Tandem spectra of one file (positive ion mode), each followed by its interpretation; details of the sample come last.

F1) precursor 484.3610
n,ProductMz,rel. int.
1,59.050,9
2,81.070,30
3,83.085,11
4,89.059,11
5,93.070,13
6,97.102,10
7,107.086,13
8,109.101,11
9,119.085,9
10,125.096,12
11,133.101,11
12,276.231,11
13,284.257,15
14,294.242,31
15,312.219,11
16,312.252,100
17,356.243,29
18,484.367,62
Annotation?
Small ions: 133.101 C10H13+, 125.096 C8H13O+, 119.085 C9H11+, 109.101 C8H13+, 107.086 C8H11+, 97.102 C7H13+, 93.070 C7H9+, 89.059 C4H9O2+, 83.085 C6H11+, 81.070 C6H9+, 59.050 C3H7O+. RT = 6.1 min

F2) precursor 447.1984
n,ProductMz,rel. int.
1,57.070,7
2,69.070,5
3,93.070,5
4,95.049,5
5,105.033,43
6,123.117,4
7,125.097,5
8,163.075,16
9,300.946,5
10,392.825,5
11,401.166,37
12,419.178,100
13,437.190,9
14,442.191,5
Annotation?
Small ions: 125.097 C8H13O+, 69.070 C5H9+, 57.070 C4H9+. RT = 6.4 min

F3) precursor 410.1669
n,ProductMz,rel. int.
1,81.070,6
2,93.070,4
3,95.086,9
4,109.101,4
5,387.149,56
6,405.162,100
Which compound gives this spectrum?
Small ions: 95.086 C7H11+, 81.070 C6H9+. RT = 6.1 min

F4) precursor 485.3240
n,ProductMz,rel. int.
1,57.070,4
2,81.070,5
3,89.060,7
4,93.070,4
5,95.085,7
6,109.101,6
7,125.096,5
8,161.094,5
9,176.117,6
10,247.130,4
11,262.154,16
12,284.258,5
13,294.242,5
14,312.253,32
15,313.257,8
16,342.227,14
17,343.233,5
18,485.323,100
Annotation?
Small ions: 125.096 C8H13O+, 109.101 C8H13+, 95.085 C7H11+, 93.070 C7H9+, 89.060 C4H9O2+, 81.070 C6H9+, 57.070 C4H9+. RT = 6.3 min

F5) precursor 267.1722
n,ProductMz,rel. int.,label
1,56.965,6,
2,95.086,3,
3,98.984,100,H4O4P+
4,137.000,58,
5,155.011,7,
6,155.047,6,C4H12O4P+
7,203.059,3,
8,211.073,5,
9,221.070,4,
What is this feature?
[M+H]+ of C12H27O4P; best candidate, uncertain: Tributyl phosphate, CCCCOP(=O)(OCCCC)OCCCC. Class: Organic phosphoric acids and derivatives. Confidence 0.55. RT = 6.2 min.
Candidates for C12H27O4P [M+H]+, with the chance of each: Tributyl phosphate, CCCCOP(=O)(OCCCC)OCCCC: 0.55; Triisobutyl phosphate, CC(C)COP(=O)(OCC(C)C)OCC(C)C: 0.05; something else: 0.40

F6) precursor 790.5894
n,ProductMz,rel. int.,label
1,57.034,8,C3H5O+
2,59.050,100,C3H7O+
3,115.076,5,C6H11O2+
4,117.091,34,C6H13O2+
5,175.133,12,C9H19O3+
Annotation?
[M+NH4]+ of C39H80O14, probably CC(O)COC(C)COC(C)COC(C)COC(C)COC(C)COC(C)COC(C)COC(C)COC(C)COC(C)COC(C)COC(C)CO. Class: Organooxygen compounds. Confidence 0.77. RT = 6.1 min.
Candidates for C39H80O14 [M+NH4]+, with the chance of each: CC(O)COC(C)COC(C)COC(C)COC(C)COC(C)COC(C)COC(C)COC(C)COC(C)COC(C)COC(C)COC(C)CO: 0.77; something else: 0.23

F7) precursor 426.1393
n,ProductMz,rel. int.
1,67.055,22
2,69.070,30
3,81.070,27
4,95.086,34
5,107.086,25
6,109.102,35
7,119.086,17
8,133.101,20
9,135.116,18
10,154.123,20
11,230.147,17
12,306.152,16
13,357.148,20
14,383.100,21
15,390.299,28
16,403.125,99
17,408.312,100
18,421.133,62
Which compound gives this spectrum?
Small ions: 154.123 C9H16NO+, 135.116 C10H15+, 133.101 C10H13+, 119.086 C9H11+, 109.102 C8H13+, 107.086 C8H11+, 95.086 C7H11+, 81.070 C6H9+, 69.070 C5H9+, 67.055 C5H7+. RT = 6.2 min

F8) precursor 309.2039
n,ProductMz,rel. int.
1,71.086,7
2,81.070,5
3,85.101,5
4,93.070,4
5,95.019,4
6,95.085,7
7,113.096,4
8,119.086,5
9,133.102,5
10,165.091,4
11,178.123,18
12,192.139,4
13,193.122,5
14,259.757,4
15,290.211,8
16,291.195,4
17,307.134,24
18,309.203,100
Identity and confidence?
Losses from the precursor: H2O to 291.195. Small ions: 113.096 C7H13O+, 95.085 C7H11+, 93.070 C7H9+, 85.101 C6H13+, 81.070 C6H9+, 71.086 C5H11+. RT = 6.2 min

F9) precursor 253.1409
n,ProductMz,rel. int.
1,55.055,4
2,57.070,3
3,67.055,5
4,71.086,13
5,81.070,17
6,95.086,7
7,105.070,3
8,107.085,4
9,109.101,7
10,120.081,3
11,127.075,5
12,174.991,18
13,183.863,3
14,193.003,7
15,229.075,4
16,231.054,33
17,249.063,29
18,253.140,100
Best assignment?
Best ion formula, uncertain: C12H22NaO4+. This scan alone may not settle the call. RT = 6.1 min

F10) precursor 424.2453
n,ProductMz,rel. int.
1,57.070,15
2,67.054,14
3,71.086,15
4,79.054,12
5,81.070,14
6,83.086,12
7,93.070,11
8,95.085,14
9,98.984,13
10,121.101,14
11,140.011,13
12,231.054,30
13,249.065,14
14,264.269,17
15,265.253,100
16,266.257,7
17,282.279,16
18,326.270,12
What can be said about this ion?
Losses from the precursor: H3PO4 to 326.270. Small ions: 121.101 C9H13+, 95.085 C7H11+, 93.070 C7H9+, 83.086 C6H11+, 81.070 C6H9+, 79.054 C6H7+, 71.086 C5H11+, 67.054 C5H7+, 57.070 C4H9+. RT = 6.1 min

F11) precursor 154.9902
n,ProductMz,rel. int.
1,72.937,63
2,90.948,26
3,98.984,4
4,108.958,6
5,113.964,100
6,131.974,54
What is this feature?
Likely inorganic or metal-containing ion. Confidence 0.80. RT = 6.2 min

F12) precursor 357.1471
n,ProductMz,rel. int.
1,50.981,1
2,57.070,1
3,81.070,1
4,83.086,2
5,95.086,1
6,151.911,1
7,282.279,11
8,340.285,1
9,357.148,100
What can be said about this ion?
Small ions: 95.086 C7H11+, 83.086 C6H11+, 81.070 C6H9+, 57.070 C4H9+. RT = 6.1 min

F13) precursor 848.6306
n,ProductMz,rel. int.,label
1,57.034,8,C3H5O+
2,59.050,100,C3H7O+
3,115.076,4,
4,117.091,35,C6H13O2+
5,175.133,10,C9H19O3+
Identity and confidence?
[M+NH4]+ of C42H86O15, probably CC(O)COC(C)COC(C)COC(C)COC(C)COC(C)COC(C)COC(C)COC(C)COC(C)COC(C)COC(C)COC(C)COC(C)CO. Class: Organooxygen compounds. Confidence 0.80. RT = 6.4 min.
Candidates for C42H86O15 [M+NH4]+, with the chance of each: CC(O)COC(C)COC(C)COC(C)COC(C)COC(C)COC(C)COC(C)COC(C)COC(C)COC(C)COC(C)COC(C)COC(C)CO: 0.80; something else: 0.20

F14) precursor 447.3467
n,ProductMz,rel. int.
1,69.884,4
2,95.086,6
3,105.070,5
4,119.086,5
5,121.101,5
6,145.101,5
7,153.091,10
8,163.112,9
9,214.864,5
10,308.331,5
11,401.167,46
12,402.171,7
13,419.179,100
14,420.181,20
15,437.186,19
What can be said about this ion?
Composition C28H47O4+; not identified further. This scan alone may not settle the call. Much of the strong signal is not assigned to this ion. RT = 6.3 min

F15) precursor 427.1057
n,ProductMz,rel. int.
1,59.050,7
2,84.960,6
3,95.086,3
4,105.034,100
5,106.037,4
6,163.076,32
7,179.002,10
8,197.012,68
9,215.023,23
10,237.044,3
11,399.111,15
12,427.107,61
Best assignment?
Losses from the precursor: CO to 399.111. Small ions: 59.050 C3H7O+. RT = 6.4 min

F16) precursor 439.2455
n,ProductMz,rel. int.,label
1,55.055,3,
2,57.070,5,C4H9+
3,152.995,16,C3H6O5P+
4,162.980,21,C4H4O5P+
5,180.990,100,C4H6O6P+
6,199.000,7,C4H8O7P+
7,235.036,11,C8H12O6P+
8,237.053,9,C8H14O6P+
9,247.026,18,
Annotation?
C20H40O8P+; most likely C20H39O8P as [M+H]+. No structure assigned. Confidence 0.77. RT = 6.1 min.
Candidates for C20H39O8P [M+H]+, with the chance of each: CCCCOC(=O)C(CC(=O)OCCCCO)P(=O)(OCCCC)OCCCC (in silico): 0.12; CCCCOC(=O)C(CC(=O)OCC(O)CC)P(=O)(OCCCC)OCCCC (in silico): 0.03; something else: 0.85

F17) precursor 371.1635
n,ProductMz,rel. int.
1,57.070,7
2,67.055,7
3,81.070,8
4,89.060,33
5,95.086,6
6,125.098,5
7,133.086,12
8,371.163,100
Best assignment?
Small ions: 133.086 C6H13O3+, 95.086 C7H11+, 89.060 C4H9O2+, 81.070 C6H9+, 67.055 C5H7+, 57.070 C4H9+. RT = 6.3 min

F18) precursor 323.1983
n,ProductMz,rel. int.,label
1,109.005,3,
2,137.000,100,C3H6O4P+
3,155.011,15,C3H8O5P+
4,193.063,4,
5,211.073,20,C7H16O5P+
6,267.136,5,C11H24O5P+
What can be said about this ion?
[M+H]+ of C15H31O5P, probably butyl 3-dibutoxyphosphorylpropanoate, CCCCOC(=O)CCP(=O)(OCCCC)OCCCC. Confidence 0.73. RT = 6.2 min.
Candidates for C15H31O5P [M+H]+, with the chance of each: butyl 3-dibutoxyphosphorylpropanoate, CCCCOC(=O)CCP(=O)(OCCCC)OCCCC: 0.73; something else: 0.27

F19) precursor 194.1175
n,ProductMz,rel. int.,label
1,58.066,17,C3H8N+
2,107.049,4,C7H7O+
3,107.086,4,C8H11+
4,109.959,5,
5,111.968,6,
6,129.979,4,
7,135.044,69,C8H7O2+
8,138.066,2,
9,194.118,100,precursor
What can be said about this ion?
[M]+ of C11H16NO2; a weak lead is (4-carboxyphenyl)methyl-trimethylazanium, C[N+](C)(C)Cc1ccc(C(=O)O)cc1 or something close to it. Confidence 0.52. RT = 6.3 min.
Candidates for C11H16NO2 [M]+, with the chance of each: (4-carboxyphenyl)methyl-trimethylazanium, C[N+](C)(C)Cc1ccc(C(=O)O)cc1: 0.47; (3-carboxyphenyl)methyl-trimethylazanium, C[N+](C)(C)Cc1cccc(C(=O)O)c1: 0.06; something else: 0.47

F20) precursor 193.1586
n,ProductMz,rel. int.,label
1,58.066,30,
2,81.070,28,C6H9+
3,93.070,31,C7H9+
4,95.049,22,C6H7O+
5,95.085,28,C7H11+
6,105.070,24,C8H9+
7,107.086,37,C8H11+
8,107.960,31,
9,109.065,48,C7H9O+
10,109.101,19,C8H13+
11,119.086,26,C9H11+
12,123.044,38,
13,123.117,18,C9H15+
14,133.101,39,C10H13+
15,135.044,100,
16,135.117,45,C10H15+
17,175.148,39,C13H19+
18,193.159,91,precursor
What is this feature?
C13H21O+; most likely C13H20O as [M+H]+. No structure assigned. Confidence 0.77. RT = 6.2 min

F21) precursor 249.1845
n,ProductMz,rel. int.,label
1,57.070,23,C4H9+
2,66.063,5,
3,77.053,6,
4,95.086,11,C7H11+
5,99.044,5,C5H7O2+
6,124.087,8,
7,133.100,7,C10H13+
8,137.060,6,C8H9O2+
9,163.112,6,C11H15O+
10,169.033,6,
11,188.902,6,
12,189.129,7,
13,193.123,69,C12H17O2+
14,197.013,9,
15,210.269,6,
16,226.955,6,
17,227.095,6,
18,249.185,100,precursor
What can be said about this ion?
[M+H]+ of C16H24O2; best candidate, uncertain: 3',5'-Bis(tert-butyl)-4'-hydroxyacetophenone, CC(=O)c1cc(C(C)(C)C)c(O)c(C(C)(C)C)c1. Confidence 0.54. RT = 6.4 min.
Candidates for C16H24O2 [M+H]+, with the chance of each: 3',5'-Bis(tert-butyl)-4'-hydroxyacetophenone, CC(=O)c1cc(C(C)(C)C)c(O)c(C(C)(C)C)c1: 0.54; something else: 0.46

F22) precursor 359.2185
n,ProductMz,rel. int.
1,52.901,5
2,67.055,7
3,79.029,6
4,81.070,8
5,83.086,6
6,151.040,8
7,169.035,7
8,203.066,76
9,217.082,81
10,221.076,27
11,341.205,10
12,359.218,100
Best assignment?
Small ions: 83.086 C6H11+, 81.070 C6H9+, 79.029 C4H3N2+, 67.055 C5H7+. RT = 6.1 min

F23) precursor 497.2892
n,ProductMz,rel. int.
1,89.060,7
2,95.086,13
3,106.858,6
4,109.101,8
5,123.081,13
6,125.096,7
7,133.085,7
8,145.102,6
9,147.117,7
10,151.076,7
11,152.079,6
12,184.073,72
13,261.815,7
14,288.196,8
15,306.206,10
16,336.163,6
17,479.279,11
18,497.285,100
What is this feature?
Losses from the precursor: H2O to 479.279. Small ions: 151.076 C9H11O2+, 147.117 C11H15+, 145.102 C11H13+, 123.081 C8H11O+, 109.101 C8H13+, 95.086 C7H11+, 89.060 C4H9O2+. RT = 6.2 min

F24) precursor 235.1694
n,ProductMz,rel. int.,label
1,57.070,19,C4H9+
2,81.070,2,C6H9+
3,95.086,2,C7H11+
4,109.101,1,
5,123.044,1,C7H7O2+
6,179.107,28,C11H15O2+
7,180.110,1,
8,211.941,1,
9,217.195,2,
10,235.170,100,precursor
What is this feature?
[M+H]+ of C15H22O2, probably 3,5-Ditert-butyl-4-hydroxybenzaldehyde, CC(C)(C)c1cc(C=O)cc(C(C)(C)C)c1O. Confidence 0.87. RT = 6.3 min.
Candidates for C15H22O2 [M+H]+, with the chance of each: 3,5-Ditert-butyl-4-hydroxybenzaldehyde, CC(C)(C)c1cc(C=O)cc(C(C)(C)C)c1O: 0.87; 3,5-Di-tert-butylsalicylaldehyde, CC(C)(C)c1cc(C=O)c(O)c(C(C)(C)C)c1: 0.06; something else: 0.07

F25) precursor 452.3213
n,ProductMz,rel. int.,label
1,55.055,7,C4H7+
2,57.070,15,C4H9+
3,73.065,4,C4H9O+
4,83.086,4,
5,89.060,100,C4H9O2+
6,101.096,14,C6H13O+
7,107.070,22,C4H11O3+
8,111.044,15,C6H7O2+
9,145.122,65,C8H17O2+
10,155.070,94,C8H11O3+
11,157.086,17,C8H13O3+
12,163.133,90,C8H19O3+
13,173.081,15,C8H13O4+
14,217.107,28,C10H17O5+
15,255.159,19,
16,261.133,8,
17,273.170,7,
18,317.196,35,
What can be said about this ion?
[M+NH4]+ of C22H42O8, probably Bis[2-(2-butoxyethoxy)ethyl] hexandioate, CCCCOCCOCCOC(=O)CCCCC(=O)OCCOCCOCCCC. Confidence 0.71. RT = 6.4 min.
Candidates for C22H42O8 [M+NH4]+, with the chance of each: Bis[2-(2-butoxyethoxy)ethyl] hexandioate, CCCCOCCOCCOC(=O)CCCCC(=O)OCCOCCOCCCC: 0.71; bis[2-(2-butoxyethoxy)ethyl] 2-propylpropanedioate, CCCCOCCOCCOC(=O)C(CCC)C(=O)OCCOCCOCCCC: 0.03; something else: 0.26

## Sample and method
MS platform: Q Exactive
Study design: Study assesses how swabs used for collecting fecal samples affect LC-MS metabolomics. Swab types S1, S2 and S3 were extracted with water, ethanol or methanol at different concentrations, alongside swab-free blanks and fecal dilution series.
Run type: blank
Method: C18 RP-UHPLC Q Exactive positive
Project: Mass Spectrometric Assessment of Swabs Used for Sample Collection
